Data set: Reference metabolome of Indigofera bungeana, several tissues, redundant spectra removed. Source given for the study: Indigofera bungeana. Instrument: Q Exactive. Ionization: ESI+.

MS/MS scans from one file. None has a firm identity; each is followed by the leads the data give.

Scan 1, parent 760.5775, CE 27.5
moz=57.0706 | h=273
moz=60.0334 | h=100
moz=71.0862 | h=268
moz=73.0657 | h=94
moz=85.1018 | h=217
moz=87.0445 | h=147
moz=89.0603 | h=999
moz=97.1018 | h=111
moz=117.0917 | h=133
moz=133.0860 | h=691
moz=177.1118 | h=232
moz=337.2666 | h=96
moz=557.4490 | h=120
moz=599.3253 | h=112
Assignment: Tentatively CCCCCCCCCCCCCCOCCOCCOCCOCCOCCOCCOCCOCCOCCOCCOCCOCCO or a related isomer (C38H78O13, [M+NH4]+). Class: Organooxygen compounds.
Annotated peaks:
177.1118: C8H17O4+
133.0860: C6H13O3+
117.0917: C6H13O2+
97.1018: C7H13+
89.0603: C4H9O2+
87.0445: C4H7O2+
85.1018: C6H13+
73.0657: C4H9O+
71.0862: C5H11+
57.0706: C4H9+
Candidates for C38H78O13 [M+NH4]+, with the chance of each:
CCCCCCCCCCCCCCOCCOCCOCCOCCOCCOCCOCCOCCOCCOCCOCCOCCO (0.51)
other (0.49)

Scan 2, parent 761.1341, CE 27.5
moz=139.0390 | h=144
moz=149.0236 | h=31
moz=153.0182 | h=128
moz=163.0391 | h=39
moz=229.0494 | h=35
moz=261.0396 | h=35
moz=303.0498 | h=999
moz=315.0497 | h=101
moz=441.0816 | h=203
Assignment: Tentatively O=C(OC1Cc2c(O)cc3c(c2OC1c1cc(O)c(O)c(O)c1)C1c2c(O)cc(O)cc2OC(c2cc(O)c(O)c(O)c2)(O3)C1O)c1cc(O)c(O)c(O)c1 or a related isomer (C37H28O18, [M+H]+). Class: Flavonoids.
Annotated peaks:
441.0816: C22H17O10+
315.0497: C16H11O7+
303.0498: C15H11O7+
153.0182: C7H5O4+
139.0390: C7H7O3+
Candidates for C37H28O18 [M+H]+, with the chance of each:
O=C(OC1Cc2c(O)cc3c(c2OC1c1cc(O)c(O)c(O)c1)C1c2c(O)cc(O)cc2OC(c2cc(O)c(O)c(O)c2)(O3)C1O)c1cc(O)c(O)c(O)c1 (0.39)
other (0.61)

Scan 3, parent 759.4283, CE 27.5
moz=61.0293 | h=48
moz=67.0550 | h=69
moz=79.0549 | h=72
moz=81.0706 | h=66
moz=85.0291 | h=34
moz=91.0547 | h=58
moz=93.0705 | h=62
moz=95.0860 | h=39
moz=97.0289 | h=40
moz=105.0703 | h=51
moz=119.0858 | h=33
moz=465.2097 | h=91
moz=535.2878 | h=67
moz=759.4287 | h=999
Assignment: Ion C40H64NaO12+, likely [M+Na]+ of C40H64O12; structure open.
Annotated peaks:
759.4287: C40H64NaO12+ (precursor)
535.2878: C27H44NaO9+
465.2097: C22H34NaO9+
119.0858: C9H11+
105.0703: C8H9+
97.0289: C5H5O2+
95.0860: C7H11+
93.0705: C7H9+
91.0547: C7H7+
85.0291: C4H5O2+
81.0706: C6H9+
79.0549: C6H7+
67.0550: C5H7+
61.0293: C2H5O2+
Candidates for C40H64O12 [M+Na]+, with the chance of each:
Nonactin, CC1CC2CCC(O2)C(C)C(=O)OC(C)CC2CCC(O2)C(C)C(=O)OC(C)CC2CCC(O2)C(C)C(=O)OC(C)CC2CCC(O2)C(C)C(=O)O1 (0.10)
other (0.90)

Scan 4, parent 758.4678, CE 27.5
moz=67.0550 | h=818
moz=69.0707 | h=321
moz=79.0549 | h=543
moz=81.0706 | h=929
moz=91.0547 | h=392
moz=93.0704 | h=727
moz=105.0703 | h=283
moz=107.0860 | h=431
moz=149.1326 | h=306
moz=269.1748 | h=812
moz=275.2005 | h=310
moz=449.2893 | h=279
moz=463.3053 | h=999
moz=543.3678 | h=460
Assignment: Best ion formula, uncertain: C39H68NO13+.
Annotated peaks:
463.3053: C27H43O6+
449.2893: C26H41O6+
275.2005: C18H27O2+
269.1748: C15H25O4+
149.1326: C11H17+
107.0860: C8H11+
105.0703: C8H9+
93.0704: C7H9+
91.0547: C7H7+
81.0706: C6H9+
79.0549: C6H7+
69.0707: C5H9+
67.0550: C5H7+

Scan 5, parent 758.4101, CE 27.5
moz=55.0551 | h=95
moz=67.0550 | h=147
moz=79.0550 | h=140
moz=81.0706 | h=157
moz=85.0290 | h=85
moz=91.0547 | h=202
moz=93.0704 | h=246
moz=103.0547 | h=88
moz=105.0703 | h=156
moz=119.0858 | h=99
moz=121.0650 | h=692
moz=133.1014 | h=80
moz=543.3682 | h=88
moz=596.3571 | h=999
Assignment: Neutral losses: C6H10O5 to 596.3571. Fragments with one fitting formula: 133.1014 C10H13+, 121.0650 C8H9O+, 119.0858 C9H11+, 105.0703 C8H9+, 103.0547 C8H7+, 93.0704 C7H9+, 91.0547 C7H7+. Commonly read as 91.0547 (benzyl or tropylium), though other structures fit. Ranked ion formulas (unconfirmed): C41H60NO12+ 0.18.

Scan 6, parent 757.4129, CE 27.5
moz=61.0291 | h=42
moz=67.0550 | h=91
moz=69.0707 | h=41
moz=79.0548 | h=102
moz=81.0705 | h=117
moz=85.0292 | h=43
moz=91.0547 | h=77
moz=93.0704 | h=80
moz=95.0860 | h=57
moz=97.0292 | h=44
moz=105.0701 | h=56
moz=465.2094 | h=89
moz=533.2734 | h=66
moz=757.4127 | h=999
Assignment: Fragments with one fitting formula: 105.0701 C8H9+, 95.0860 C7H11+, 93.0704 C7H9+, 91.0547 C7H7+. Commonly read as 91.0547 (benzyl or tropylium), though other structures fit.

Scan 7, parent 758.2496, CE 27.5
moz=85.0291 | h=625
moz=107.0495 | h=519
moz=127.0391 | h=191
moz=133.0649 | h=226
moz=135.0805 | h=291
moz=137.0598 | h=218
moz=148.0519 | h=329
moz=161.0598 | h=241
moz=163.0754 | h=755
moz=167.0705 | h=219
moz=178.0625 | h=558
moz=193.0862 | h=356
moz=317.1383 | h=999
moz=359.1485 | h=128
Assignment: Best ion formula, uncertain: C33H44NO19+.
Annotated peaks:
359.1485: C20H23O6+
317.1383: C18H21O5+
193.0862: C11H13O3+
178.0625: C10H10O3+•
167.0705: C9H11O3+
163.0754: C10H11O2+
161.0598: C10H9O2+
148.0519: C9H8O2+•
137.0598: C8H9O2+
135.0805: C9H11O+
133.0649: C9H9O+
127.0391: C6H7O3+
107.0495: C7H7O+
85.0291: C4H5O2+

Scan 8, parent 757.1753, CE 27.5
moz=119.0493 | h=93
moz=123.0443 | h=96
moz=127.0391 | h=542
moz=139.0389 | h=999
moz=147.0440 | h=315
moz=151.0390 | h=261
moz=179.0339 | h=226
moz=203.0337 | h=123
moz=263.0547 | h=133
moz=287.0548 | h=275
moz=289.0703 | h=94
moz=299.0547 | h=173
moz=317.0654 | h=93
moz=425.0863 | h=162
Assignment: Ranked ion formulas (unconfirmed): C39H33O16+ 0.57. If right, neutral C39H32O16, [M+H]+. Assuming C39H33O16+: peaks explained: 425.0863 C22H17O9+, 317.0654 C16H13O7+, 299.0547 C16H11O6+, 289.0703 C15H13O6+, 287.0548 C15H11O6+, 263.0547 C13H11O6+, 203.0337 C11H7O4+, 179.0339 C9H7O4+, 151.0390 C8H7O3+, 147.0440 C9H7O2+, 139.0389 C7H7O3+, 127.0391 C6H7O3+, 123.0443 C7H7O2+, 119.0493 C8H7O+.

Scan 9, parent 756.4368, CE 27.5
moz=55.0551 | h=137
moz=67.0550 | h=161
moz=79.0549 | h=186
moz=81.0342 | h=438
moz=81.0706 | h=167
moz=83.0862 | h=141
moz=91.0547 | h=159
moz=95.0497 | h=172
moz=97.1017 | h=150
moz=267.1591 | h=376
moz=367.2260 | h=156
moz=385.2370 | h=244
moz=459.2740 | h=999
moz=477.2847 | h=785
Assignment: Fragments with one fitting formula: 95.0497 C6H7O+, 91.0547 C7H7+. Commonly read as 91.0547 (benzyl or tropylium), though other structures fit. Ranked ion formulas (unconfirmed): C39H68NO9P2+ 0.10.

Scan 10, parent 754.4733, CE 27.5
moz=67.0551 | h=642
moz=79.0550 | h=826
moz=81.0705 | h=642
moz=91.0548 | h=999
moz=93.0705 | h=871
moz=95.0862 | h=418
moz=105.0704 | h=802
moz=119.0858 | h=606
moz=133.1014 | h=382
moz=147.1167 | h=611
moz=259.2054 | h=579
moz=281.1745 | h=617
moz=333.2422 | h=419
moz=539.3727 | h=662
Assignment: Fragments with one fitting formula: 147.1167 C11H15+, 133.1014 C10H13+, 119.0858 C9H11+, 105.0704 C8H9+.

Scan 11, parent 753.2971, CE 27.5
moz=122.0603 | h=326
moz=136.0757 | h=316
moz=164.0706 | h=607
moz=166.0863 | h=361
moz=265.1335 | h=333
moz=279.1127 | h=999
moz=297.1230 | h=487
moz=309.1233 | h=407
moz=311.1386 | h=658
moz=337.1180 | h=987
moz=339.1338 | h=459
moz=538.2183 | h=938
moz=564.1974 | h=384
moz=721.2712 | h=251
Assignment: Neutral losses: CH4O to 721.2712. Fragments with one fitting formula: 166.0863 C9H12NO2+, 136.0757 C8H10NO+, 122.0603 C7H8NO+. Commonly read as 136.0757 (tyrosine immonium), though other structures fit.

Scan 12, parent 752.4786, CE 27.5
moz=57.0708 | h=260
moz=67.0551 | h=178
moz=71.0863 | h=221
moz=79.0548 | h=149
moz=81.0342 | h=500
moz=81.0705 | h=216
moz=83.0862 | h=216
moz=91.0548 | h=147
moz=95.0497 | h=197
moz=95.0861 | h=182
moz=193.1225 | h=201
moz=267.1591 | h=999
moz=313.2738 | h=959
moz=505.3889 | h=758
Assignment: Fragments with one fitting formula: 91.0548 C7H7+.

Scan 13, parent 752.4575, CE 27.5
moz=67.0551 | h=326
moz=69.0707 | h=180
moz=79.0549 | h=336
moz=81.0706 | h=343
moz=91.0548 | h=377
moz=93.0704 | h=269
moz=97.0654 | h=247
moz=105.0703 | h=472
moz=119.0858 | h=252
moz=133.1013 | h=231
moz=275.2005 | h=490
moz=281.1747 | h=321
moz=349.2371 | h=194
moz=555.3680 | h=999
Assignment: Best ion formula, uncertain: C40H66NO12+.
Annotated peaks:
555.3680: C34H51O6+
349.2371: C21H33O4+
281.1747: C16H25O4+
275.2005: C18H27O2+
133.1013: C10H13+
119.0858: C9H11+
105.0703: C8H9+
97.0654: C6H9O+
93.0704: C7H9+
91.0548: C7H7+
81.0706: C6H9+
79.0549: C6H7+
69.0707: C5H9+
67.0551: C5H7+

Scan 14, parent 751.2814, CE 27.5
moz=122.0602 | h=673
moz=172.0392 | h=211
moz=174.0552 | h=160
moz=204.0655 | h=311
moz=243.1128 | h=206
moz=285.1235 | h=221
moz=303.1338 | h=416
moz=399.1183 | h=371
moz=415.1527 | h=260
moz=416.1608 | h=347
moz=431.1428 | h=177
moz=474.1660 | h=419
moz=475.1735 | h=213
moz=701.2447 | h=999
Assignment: Fragments with one fitting formula: 122.0602 C7H8NO+.

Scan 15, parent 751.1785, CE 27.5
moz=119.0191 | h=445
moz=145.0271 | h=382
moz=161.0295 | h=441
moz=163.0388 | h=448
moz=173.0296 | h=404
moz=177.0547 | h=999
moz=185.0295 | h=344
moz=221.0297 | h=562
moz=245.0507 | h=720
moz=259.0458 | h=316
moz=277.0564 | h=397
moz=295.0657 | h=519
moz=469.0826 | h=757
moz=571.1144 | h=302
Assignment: Neutral losses: C6H12O6 to 571.1144. Ranked ion formulas (unconfirmed): C27H35N4O21+ 0.11.

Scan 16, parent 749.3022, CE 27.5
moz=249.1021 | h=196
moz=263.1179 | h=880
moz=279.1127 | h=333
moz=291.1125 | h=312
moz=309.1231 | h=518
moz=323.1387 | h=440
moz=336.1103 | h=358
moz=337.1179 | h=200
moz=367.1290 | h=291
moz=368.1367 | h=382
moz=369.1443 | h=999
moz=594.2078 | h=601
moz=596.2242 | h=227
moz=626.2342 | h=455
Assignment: Ranked ion formulas (unconfirmed): C38H45N4O12+ 0.10.

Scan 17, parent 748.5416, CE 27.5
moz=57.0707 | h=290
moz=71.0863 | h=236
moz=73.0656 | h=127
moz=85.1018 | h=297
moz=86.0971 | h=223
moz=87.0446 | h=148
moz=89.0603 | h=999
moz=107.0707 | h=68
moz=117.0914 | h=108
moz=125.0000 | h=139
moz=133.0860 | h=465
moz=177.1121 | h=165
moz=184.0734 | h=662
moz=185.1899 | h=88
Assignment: Fragments with one fitting formula: 133.0860 C6H13O3+, 117.0914 C6H13O2+, 107.0707 C4H11O3+. Commonly read as 133.0860 (polyethylene glycol unit), though other structures fit.

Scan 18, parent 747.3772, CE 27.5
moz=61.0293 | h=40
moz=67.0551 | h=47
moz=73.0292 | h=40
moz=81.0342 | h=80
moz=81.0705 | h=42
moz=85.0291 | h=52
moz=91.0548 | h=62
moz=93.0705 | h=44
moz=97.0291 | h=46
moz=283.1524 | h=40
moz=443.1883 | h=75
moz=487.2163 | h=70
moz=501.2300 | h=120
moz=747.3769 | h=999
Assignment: Ion C34H60NaO16+, likely [M+Na]+ of C34H60O16; structure open.
Annotated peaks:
747.3769: C34H60NaO16+ (precursor)
501.2300: C22H38NaO11+
443.1883: C19H32NaO10+
283.1524: C13H24NaO5+
97.0291: C5H5O2+
93.0705: C7H9+
91.0548: C7H7+
85.0291: C4H5O2+
81.0705: C6H9+
81.0342: C5H5O+
73.0292: C3H5O2+
67.0551: C5H7+
61.0293: C2H5O2+

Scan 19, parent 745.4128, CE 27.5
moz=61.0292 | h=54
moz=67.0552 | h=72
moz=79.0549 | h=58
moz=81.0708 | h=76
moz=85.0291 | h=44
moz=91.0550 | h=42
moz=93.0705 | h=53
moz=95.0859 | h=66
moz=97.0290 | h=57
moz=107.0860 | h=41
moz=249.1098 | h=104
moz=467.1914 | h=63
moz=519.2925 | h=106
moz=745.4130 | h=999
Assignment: Ion C39H62NaO12+, likely [M+Na]+ of C39H62O12; structure open.
Annotated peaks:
745.4130: C39H62NaO12+ (precursor)
519.2925: C27H44NaO8+
467.1914: C23H31O10+
249.1098: C12H18NaO4+
107.0860: C8H11+
97.0290: C5H5O2+
95.0859: C7H11+
93.0705: C7H9+
91.0550: C7H7+
85.0291: C4H5O2+
81.0708: C6H9+
79.0549: C6H7+
67.0552: C5H7+
61.0292: C2H5O2+

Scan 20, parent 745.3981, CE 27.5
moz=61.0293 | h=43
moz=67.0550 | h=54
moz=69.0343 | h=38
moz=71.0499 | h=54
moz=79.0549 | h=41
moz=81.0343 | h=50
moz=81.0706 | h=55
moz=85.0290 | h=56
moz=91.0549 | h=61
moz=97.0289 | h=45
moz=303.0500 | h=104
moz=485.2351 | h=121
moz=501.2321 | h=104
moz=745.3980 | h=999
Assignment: Fragments with one fitting formula: 97.0289 C5H5O2+.

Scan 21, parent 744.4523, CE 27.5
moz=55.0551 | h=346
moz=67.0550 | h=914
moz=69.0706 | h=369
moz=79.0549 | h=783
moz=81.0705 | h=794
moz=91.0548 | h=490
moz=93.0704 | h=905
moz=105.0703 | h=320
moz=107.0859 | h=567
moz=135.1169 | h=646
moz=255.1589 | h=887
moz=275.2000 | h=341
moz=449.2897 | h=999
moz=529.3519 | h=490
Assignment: Best ion formula, uncertain: C38H66NO13+.
Annotated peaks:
449.2897: C26H41O6+
275.2000: C18H27O2+
255.1589: C14H23O4+
135.1169: C10H15+
107.0859: C8H11+
105.0703: C8H9+
93.0704: C7H9+
91.0548: C7H7+
81.0705: C6H9+
79.0549: C6H7+
69.0706: C5H9+
67.0550: C5H7+
55.0551: C4H7+

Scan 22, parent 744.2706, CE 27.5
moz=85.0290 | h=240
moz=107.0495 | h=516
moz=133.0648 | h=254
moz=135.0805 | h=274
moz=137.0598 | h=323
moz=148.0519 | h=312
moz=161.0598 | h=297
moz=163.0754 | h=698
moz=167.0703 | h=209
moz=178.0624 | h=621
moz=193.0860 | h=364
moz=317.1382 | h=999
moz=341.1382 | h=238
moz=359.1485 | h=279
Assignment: Ion C33H46NO18+, likely [M+NH4]+ of C33H42O18; structure open.
Annotated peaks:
359.1485: C20H23O6+
341.1382: C20H21O5+
317.1382: C18H21O5+
193.0860: C11H13O3+
178.0624: C10H10O3+•
167.0703: C9H11O3+
163.0754: C10H11O2+
161.0598: C10H9O2+
148.0519: C9H8O2+•
137.0598: C8H9O2+
135.0805: C9H11O+
133.0648: C9H9O+
107.0495: C7H7O+
85.0290: C4H5O2+

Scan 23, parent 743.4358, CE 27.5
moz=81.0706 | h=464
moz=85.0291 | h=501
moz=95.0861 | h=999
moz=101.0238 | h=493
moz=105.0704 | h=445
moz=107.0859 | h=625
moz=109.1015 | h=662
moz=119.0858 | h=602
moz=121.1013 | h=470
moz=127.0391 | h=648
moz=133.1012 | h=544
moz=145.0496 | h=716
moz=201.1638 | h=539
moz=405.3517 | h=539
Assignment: Fragments with one fitting formula: 145.0496 C6H9O4+, 133.1012 C10H13+, 127.0391 C6H7O3+, 121.1013 C9H13+, 119.0858 C9H11+, 109.1015 C8H13+, 107.0859 C8H11+, 105.0704 C8H9+, 101.0238 C4H5O3+.

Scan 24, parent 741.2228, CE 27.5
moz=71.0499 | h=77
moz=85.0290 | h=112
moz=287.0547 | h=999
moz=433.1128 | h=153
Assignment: Tentatively CC1OC(Oc2c(-c3ccc(O)cc3)oc3cc(OC4OC(CO)C(O)C(O)C4OC4OC(C)C(O)C(O)C4O)cc(O)c3c2=O)C(O)C(O)C1O or a related isomer (C33H40O19, [M+H]+). Class: Flavonoids.
Annotated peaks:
433.1128: C21H21O10+
287.0547: C15H11O6+
85.0290: C4H5O2+
71.0499: C4H7O+
Candidates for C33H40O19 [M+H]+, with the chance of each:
Kaempferol-3-Glucoside-2''-Rhamnoside-7-Rhamnoside, CC1OC(Oc2cc(O)c3c(=O)c(OC4OC(CO)C(O)C(O)C4OC4OC(C)C(O)C(O)C4O)c(-c4ccc(O)cc4)oc3c2)C(O)C(O)C1O (0.16)
CC1OC(Oc2cc(O)c3c(=O)c(OC4OC(C)C(O)C(O)C4OC4OC(CO)C(O)C(O)C4O)c(-c4ccc(O)cc4)oc3c2)C(O)C(O)C1O (0.10)
CC1OC(Oc2c(-c3ccc(O)cc3)oc3cc(OC4OC(CO)C(O)C(O)C4OC4OC(C)C(O)C(O)C4O)cc(O)c3c2=O)C(O)C(O)C1O (0.09)
CC1OC(Oc2cc(O)c3c(=O)c(OC4OC(C)C(OC5OC(CO)C(O)C(O)C5O)C(O)C4O)c(-c4ccc(O)cc4)oc3c2)C(O)C(O)C1O (0.08)
other (0.57)

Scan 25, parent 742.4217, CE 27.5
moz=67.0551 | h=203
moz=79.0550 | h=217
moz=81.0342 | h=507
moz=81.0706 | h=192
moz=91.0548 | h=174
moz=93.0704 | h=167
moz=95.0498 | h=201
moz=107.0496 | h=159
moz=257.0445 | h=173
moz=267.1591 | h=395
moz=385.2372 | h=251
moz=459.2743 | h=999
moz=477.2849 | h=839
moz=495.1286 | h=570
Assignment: Fragments with one fitting formula: 107.0496 C7H7O+, 93.0704 C7H9+.

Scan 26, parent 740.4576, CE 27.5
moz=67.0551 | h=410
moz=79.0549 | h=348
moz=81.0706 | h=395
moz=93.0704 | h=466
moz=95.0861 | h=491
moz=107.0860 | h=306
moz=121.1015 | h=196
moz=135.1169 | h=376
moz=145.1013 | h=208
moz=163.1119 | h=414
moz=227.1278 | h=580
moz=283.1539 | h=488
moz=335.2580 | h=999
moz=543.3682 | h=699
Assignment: Best ion formula, uncertain: C39H66NO12+.
Annotated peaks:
543.3682: C33H51O6+
335.2580: C21H35O3+
283.1539: C15H23O5+
227.1278: C12H19O4+
163.1119: C11H15O+
145.1013: C11H13+
135.1169: C10H15+
121.1015: C9H13+
107.0860: C8H11+
95.0861: C7H11+
93.0704: C7H9+
81.0706: C6H9+
79.0549: C6H7+
67.0551: C5H7+

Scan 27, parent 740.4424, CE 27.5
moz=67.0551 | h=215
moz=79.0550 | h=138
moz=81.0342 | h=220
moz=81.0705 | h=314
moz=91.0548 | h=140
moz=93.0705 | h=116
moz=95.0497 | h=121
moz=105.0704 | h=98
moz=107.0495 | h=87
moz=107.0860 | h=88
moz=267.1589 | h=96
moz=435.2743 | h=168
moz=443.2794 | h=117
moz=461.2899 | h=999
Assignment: Fragments with one fitting formula: 107.0860 C8H11+, 107.0495 C7H7O+, 105.0704 C8H9+, 95.0497 C6H7O+, 91.0548 C7H7+.

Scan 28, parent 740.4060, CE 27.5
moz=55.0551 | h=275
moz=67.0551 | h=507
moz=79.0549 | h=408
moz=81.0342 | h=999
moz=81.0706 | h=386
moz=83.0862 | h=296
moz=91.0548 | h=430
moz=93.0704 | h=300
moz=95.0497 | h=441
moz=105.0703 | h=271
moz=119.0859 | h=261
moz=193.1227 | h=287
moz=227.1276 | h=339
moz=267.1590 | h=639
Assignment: Best ion formula, uncertain: C34H62NO16+.
Annotated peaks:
267.1590: C15H23O4+
227.1276: C12H19O4+
193.1227: C12H17O2+
119.0859: C9H11+
105.0703: C8H9+
95.0497: C6H7O+
93.0704: C7H9+
91.0548: C7H7+
83.0862: C6H11+
81.0706: C6H9+
81.0342: C5H5O+
79.0549: C6H7+
67.0551: C5H7+
55.0551: C4H7+

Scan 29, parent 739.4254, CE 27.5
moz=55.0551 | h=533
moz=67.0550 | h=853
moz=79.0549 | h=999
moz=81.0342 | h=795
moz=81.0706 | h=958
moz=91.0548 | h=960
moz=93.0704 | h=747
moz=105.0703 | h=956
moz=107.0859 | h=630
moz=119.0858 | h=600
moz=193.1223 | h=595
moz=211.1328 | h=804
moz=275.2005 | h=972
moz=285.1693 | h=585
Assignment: Best ion formula, uncertain: C39H63O13+.
Annotated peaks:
285.1693: C15H25O5+
275.2005: C18H27O2+
211.1328: C12H19O3+
193.1223: C12H17O2+
119.0858: C9H11+
107.0859: C8H11+
105.0703: C8H9+
93.0704: C7H9+
91.0548: C7H7+
81.0706: C6H9+
81.0342: C5H5O+
79.0549: C6H7+
67.0550: C5H7+
55.0551: C4H7+
